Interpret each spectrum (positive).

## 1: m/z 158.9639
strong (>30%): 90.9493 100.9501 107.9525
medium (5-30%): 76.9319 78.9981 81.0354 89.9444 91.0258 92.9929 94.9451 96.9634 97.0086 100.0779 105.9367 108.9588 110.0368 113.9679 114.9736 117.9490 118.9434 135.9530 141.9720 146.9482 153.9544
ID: Likely inorganic or metal-containing ion. This scan alone may not settle the call. Retention time: 557 s.

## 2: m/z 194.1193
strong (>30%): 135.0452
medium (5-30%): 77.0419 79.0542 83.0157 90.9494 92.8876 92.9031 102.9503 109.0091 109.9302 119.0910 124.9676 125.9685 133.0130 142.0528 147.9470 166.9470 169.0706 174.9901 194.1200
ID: Neutral losses: C3H9N to 135.0452. Ion formula probably C11H16NO2+. This scan alone may not settle the call. Much of the strong signal is not assigned to this ion. Retention time: 559 s.

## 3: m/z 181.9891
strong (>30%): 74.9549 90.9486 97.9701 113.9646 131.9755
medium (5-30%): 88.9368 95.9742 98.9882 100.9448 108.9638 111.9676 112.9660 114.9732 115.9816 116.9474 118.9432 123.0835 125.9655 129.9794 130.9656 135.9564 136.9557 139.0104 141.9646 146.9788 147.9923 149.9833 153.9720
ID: Likely inorganic or metal-containing ion. Retention time: 584 s.

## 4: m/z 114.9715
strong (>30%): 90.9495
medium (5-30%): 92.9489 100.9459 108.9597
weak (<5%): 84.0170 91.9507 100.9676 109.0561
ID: Likely inorganic or metal-containing ion. Retention time: 589 s.

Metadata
Species: Mus musculus
Acquired on: maXis
Health: uninfected control
Material: heart tissue
Title: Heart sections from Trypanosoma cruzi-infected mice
